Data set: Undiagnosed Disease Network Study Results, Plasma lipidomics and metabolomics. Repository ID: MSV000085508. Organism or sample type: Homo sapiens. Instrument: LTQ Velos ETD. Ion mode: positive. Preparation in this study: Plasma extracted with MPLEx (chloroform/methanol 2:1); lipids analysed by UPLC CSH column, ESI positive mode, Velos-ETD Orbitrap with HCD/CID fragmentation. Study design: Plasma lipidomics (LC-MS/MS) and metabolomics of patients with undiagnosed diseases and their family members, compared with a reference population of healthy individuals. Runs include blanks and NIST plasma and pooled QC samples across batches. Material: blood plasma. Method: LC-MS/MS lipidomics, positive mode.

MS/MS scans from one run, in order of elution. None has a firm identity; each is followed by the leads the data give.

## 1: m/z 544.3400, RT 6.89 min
strong (>30%): 104.107 [C5H14NO+] 184.073 [C5H15NO4P+]
medium (5-30%): 484.251 485.253 526.329 [C28H49NO6P+ (H2O lost)] 544.338 [C28H51NO7P+ (precursor)]
weak (<5%): 105.110 125.000 146.982 258.110
ID: Probably LPC 20:4, C28H50NO7P, as [M+H]+. Estimated probability 0.75.

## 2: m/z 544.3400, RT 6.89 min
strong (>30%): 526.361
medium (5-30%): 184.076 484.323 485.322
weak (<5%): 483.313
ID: The ion is C28H51NO7P+. A better scan would help confirm this. Much of the strong signal is not assigned to this ion.

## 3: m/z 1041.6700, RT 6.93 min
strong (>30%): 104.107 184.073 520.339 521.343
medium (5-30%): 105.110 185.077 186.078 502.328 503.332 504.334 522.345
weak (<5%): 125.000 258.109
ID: Ion formula probably C52H101N2O14P2+. What was isolated is the M+2 isotope of that ion. Estimated probability 0.52.

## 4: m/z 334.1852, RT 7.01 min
strong (>30%): 97.064 [C6H9O+] 99.044 [C5H7O2+] 101.059 [C5H9O2+] 113.059 [C6H9O2+] 115.075 [C6H11O2+] 123.080 [C8H11O+] 131.070 [C6H11O3+] 169.085 [C9H13O3+] 215.128 [C11H19O4+]
medium (5-30%): 111.080 [C7H11O+] 136.175 167.070 [C9H11O3+] 203.104 213.271 241.272 302.781 316.224
ID: Likely formula C15H24O7 ([M+NH4]+, ion C15H28NO7+). A better scan would help confirm this. Estimated probability 0.75.

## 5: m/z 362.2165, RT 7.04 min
strong (>30%): 97.064 [C6H9O+] 99.044 [C5H7O2+] 101.059 [C5H9O2+] 113.060 [C6H9O2+] 115.075 [C6H11O2+]
medium (5-30%): 95.049 [C6H7O+] 95.085 [C7H11+] 109.101 [C8H13+] 111.080 [C7H11O+] 121.100 [C9H13+] 123.080 [C8H11O+] 123.117 [C9H15+] 127.075 [C7H11O2+] 131.070 [C6H11O3+] 132.138 137.978 149.099 149.133 [C11H17+] 151.076 157.086 [C8H13O3+] 243.162 [C16H21NO+•] 270.771 332.221 344.273
ID: Likely formula C17H28O7 ([M+NH4]+, ion C17H32NO7+). Estimated probability 0.79.

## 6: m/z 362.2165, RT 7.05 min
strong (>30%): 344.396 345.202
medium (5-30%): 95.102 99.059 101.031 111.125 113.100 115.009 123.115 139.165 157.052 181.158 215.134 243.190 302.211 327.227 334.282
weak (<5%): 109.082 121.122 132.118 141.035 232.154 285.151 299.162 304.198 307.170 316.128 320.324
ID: The ion is C17H32NO7+. A better scan would help confirm this.

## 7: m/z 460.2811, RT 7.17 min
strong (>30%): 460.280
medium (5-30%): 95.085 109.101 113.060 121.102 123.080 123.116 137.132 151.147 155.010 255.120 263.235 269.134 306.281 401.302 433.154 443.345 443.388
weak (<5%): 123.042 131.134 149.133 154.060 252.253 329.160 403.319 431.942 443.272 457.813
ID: Ion formula probably C23H43NO6P+. Another ion of the same compound would help confirm this.

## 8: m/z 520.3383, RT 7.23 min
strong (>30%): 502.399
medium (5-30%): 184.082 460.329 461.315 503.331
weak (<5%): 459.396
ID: The ion is C26H51NO7P+. A better scan would help confirm this. Much of the strong signal is not assigned to this ion.

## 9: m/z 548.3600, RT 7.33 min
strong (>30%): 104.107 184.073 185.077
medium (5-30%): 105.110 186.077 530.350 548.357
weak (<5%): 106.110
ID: A weak lead: LPC 20:3, C28H52NO7P, [M+H]+. What was isolated is the M+2 isotope of that ion. Estimated probability 0.61.

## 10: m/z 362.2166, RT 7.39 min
strong (>30%): 97.064 [C6H9O+] 99.044 [C5H7O2+] 101.059 [C5H9O2+] 113.059 [C6H9O2+]
medium (5-30%): 95.085 [C7H11+] 109.101 [C8H13+] 111.080 [C7H11O+] 115.075 [C6H11O2+] 121.102 [C9H13+] 123.080 [C8H11O+] 123.116 [C9H15+] 131.070 [C6H11O3+] 132.138 137.096 [C9H13O+] 141.091 [C8H13O2+] 157.085 [C8H13O3+] 184.074 [C9H12O4+•] 191.177 220.022 306.127 343.258 344.281
ID: Likely formula C17H28O7 ([M+NH4]+, ion C17H32NO7+). Estimated probability 0.80.

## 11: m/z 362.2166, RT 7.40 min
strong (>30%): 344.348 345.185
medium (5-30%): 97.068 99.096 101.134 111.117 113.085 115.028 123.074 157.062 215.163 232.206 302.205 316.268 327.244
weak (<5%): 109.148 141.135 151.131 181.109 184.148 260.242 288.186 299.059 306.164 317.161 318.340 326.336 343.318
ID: The ion is C17H32NO7+. A better scan would help confirm this.

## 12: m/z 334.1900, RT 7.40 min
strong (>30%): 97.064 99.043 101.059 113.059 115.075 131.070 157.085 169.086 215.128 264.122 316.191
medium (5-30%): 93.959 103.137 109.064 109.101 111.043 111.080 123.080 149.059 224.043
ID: Small ions: 131.070 C6H11O3+, 123.080 C8H11O+, 115.075 C6H11O2+, 111.080 C7H11O+, 109.101 C8H13+, 101.059 C5H9O2+.

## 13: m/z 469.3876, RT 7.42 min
strong (>30%): 415.356 [C28H47O2+ (3 H2O lost)]
medium (5-30%): 95.085 [C7H11+] 97.101 [C7H13+] 107.086 [C8H11+] 109.101 [C8H13+] 111.117 [C8H15+] 121.101 [C9H13+] 123.041 123.116 [C9H15+] 133.086 133.101 [C10H13+] 135.117 [C10H15+] 137.057 149.132 [C11H17+] 163.148 [C12H19+] 179.144 181.083 209.078 223.095 245.227 [C18H29+] 246.159 263.235 [C18H31O+] 291.231 329.172 349.348 381.190 397.344 [C28H45O+ (H8O4 lost)] 433.368 [C28H49O3+ (2 H2O lost)]
ID: Ion formula probably C28H53O5+. Estimated probability 0.66.

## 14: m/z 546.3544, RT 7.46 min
strong (>30%): 104.107 [C5H14NO+] 184.073 [C5H15NO4P+]
medium (5-30%): 528.344 [C28H51NO6P+ (H2O lost)] 546.355 [C28H53NO7P+ (precursor)]
weak (<5%): 146.982 258.110 486.266
ID: Probably LPC 20:3, C28H52NO7P, as [M+H]+. Estimated probability 0.72.

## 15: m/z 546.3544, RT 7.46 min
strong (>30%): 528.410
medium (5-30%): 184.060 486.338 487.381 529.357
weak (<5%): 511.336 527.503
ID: The ion is C28H53NO7P+. A better scan would help confirm this. Much of the strong signal is not assigned to this ion.

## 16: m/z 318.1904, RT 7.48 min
strong (>30%): 97.064 [C6H9O+] 99.044 [C5H7O2+] 115.075 [C6H11O2+] 157.086 [C8H13O3+]
medium (5-30%): 95.085 [C7H11+] 101.059 [C5H9O2+] 109.065 [C7H9O+] 111.044 [C6H7O2+] 113.059 [C6H9O2+] 123.080 [C8H11O+] 125.059 [C7H9O2+] 141.090 [C8H13O2+] 169.085 [C9H13O3+] 318.188 [C15H28NO6+ (precursor)]
weak (<5%): 109.101 [C8H13+] 111.080 121.100 127.075 [C7H11O2+] 137.096 139.076 142.099 143.070 145.049 [C6H9O4+] 153.090 165.090 203.092 229.144
ID: Likely formula C15H24O6 ([M+NH4]+, ion C15H28NO6+). Estimated probability 0.87.
Structure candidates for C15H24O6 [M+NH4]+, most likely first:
  11% CC=COC1C(C2COC(C)(C)O2)OC2OC(C)(C)OC21
  89% something else

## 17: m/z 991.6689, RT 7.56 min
strong (>30%): 496.343 599.428
medium (5-30%): 478.361 510.369 [C29H53NO4P+]
weak (<5%): 497.280
ID: The ion is C48H101N2O14P2+. A better scan would help confirm this. Estimated probability 0.96.

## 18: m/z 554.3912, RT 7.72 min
strong (>30%): 104.107 [C5H14NO+] 255.231 [C16H31O2+] 494.313 495.324
medium (5-30%): 105.110 124.999 [C2H6O4P+] 146.982 163.016 [C5H8O4P+] 181.025 [C7H5N2O4+] 184.074 [C5H15NO4P+] 252.759 257.253 311.242 347.336 348.341 423.733 493.311 495.264
weak (<5%): 174.837 247.724 431.655 467.788
ID: Ion formula probably C26H57N3O7P+. A better scan would help confirm this. Estimated probability 0.71.

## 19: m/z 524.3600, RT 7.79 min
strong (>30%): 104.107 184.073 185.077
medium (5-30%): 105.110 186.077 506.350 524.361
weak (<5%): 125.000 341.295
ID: Ion formula probably C26H53NO7P+. What was isolated is the M+2 isotope of that ion. Estimated probability 0.81.
